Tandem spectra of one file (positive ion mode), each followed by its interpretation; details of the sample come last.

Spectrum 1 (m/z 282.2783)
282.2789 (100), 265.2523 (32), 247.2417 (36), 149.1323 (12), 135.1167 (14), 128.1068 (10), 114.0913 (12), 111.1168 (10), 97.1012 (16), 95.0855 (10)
A weak lead: FA 18:1 amide, C18H35NO, [M+H]+. Confidence 0.50. Elutes at 35.6 min.
Peak assignments: m/z 95.0855 C7H11+; m/z 97.1012 C7H13+; m/z 111.1168 C8H15+; m/z 114.0913 C6H12NO+; m/z 128.1068 C7H14NO+; m/z 135.1167 C10H15+; m/z 149.1323 C11H17+; m/z 247.2417 C18H31+; m/z 265.2523 C18H33O+; m/z 282.2789 precursor

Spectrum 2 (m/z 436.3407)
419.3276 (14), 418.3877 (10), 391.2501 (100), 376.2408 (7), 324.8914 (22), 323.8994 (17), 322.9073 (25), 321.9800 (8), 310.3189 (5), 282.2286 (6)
Tentative composition C26H46NO4+. Much of the strong signal is not assigned to this ion. Elutes at 35.6 min.

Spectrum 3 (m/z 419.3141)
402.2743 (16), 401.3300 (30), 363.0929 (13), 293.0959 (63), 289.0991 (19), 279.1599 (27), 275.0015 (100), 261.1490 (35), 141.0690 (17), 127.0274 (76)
Tentative composition C26H43O4+. Much of the strong signal is not assigned to this ion. Elutes at 35.7 min.

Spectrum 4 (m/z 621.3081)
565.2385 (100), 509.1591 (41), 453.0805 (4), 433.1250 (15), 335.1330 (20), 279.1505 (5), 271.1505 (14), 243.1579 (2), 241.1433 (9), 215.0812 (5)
Ion formula C33H51O7P2+; adduct and structure open. This scan alone may not settle the call. Much of the strong signal is not assigned to this ion. Elutes at 35.8 min.

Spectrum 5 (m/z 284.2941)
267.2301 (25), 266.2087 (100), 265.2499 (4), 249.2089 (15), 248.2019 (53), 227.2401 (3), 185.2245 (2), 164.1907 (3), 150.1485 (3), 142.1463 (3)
Tentative composition C18H38NO+. Much of the strong signal is not assigned to this ion. Elutes at 35.8 min.

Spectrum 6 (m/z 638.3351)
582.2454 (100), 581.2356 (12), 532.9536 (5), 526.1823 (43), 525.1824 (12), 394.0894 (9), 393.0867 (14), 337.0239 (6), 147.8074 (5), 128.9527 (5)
Tentative composition C33H54NO7P2+. This ion alone may not settle the call. Much of the strong signal is not assigned to this ion. Elutes at 35.8 min.

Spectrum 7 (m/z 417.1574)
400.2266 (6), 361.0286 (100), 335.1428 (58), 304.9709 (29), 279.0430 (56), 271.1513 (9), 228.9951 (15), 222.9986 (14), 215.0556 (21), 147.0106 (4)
Tentative composition C19H31O6P2+. This scan alone may not settle the call. Much of the strong signal is not assigned to this ion. Elutes at 35.9 min.

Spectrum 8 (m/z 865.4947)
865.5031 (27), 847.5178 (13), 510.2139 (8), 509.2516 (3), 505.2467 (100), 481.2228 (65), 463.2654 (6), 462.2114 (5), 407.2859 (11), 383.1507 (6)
Tentative composition C48H75NaO10P+. Elutes at 36.0 min.
Peak assignments: m/z 481.2228 C28H33O7+; m/z 505.2467 C29H39NaO4P+; m/z 865.5031 precursor

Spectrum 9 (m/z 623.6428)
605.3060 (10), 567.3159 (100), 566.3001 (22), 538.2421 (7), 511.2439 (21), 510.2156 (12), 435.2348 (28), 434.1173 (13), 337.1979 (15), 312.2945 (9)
Tentative composition C40H83N2O2+. This scan alone may not settle the call. Elutes at 36.0 min.

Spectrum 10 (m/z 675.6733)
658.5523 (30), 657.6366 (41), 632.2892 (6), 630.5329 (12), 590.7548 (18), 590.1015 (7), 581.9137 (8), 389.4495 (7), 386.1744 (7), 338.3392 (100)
Tentative composition C44H87N2O2+. This ion alone may not settle the call. Elutes at 36.3 min.

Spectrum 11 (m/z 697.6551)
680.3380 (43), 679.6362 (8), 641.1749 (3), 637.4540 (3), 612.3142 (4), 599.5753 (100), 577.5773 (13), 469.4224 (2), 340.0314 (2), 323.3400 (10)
Likely the lipid FA 22:1 amide (C22H43NO, [2M+Na]+). This ion alone may not settle the call. Confidence 0.89. Elutes at 36.4 min.

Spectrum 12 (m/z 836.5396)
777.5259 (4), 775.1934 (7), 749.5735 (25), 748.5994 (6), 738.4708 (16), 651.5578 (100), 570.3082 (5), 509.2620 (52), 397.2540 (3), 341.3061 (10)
C46H79NO10P+; most likely C46H78NO10P as [M+H]+. No structure assigned. Class: Glycerophospholipids. This scan alone may not settle the call. Confidence 0.92. Elutes at 36.6 min.
Peak assignments: m/z 341.3061 C21H41O3+; m/z 738.4708 C40H69NO9P+

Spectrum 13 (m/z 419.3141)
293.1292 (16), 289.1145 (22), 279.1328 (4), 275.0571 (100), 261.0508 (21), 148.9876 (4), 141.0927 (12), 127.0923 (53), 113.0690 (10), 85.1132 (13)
Tentative composition C26H43O4+. This ion alone may not settle the call. Much of the strong signal is not assigned to this ion. Elutes at 36.7 min.

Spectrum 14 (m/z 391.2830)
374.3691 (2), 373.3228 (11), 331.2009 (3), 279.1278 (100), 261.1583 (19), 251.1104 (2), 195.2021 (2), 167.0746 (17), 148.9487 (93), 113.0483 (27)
Tentative composition C24H39O4+. This scan alone may not settle the call. Much of the strong signal is not assigned to this ion. Elutes at 36.7 min.

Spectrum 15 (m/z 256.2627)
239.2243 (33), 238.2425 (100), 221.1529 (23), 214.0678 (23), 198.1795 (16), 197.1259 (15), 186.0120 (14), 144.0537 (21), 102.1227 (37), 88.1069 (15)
Tentative composition C16H34NO+. Much of the strong signal is not assigned to this ion. Elutes at 36.7 min.

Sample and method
Species: Mus musculus
Acquired on: LTQ Orbitrap Velos
Preparation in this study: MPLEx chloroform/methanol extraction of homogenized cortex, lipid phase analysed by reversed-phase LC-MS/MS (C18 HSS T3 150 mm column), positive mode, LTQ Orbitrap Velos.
This injection: method: LC-MS/MS lipidomics, positive mode, C18 150 mm; extract: MPLEx chloroform/methanol, lipid phase; material: brain cortex; treatment: wild-type West Nile virus; strain: C57BL/6J; time: 6 days
Study: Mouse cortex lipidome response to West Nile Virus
Keywords: omics, lipidomics, WNV
MassIVE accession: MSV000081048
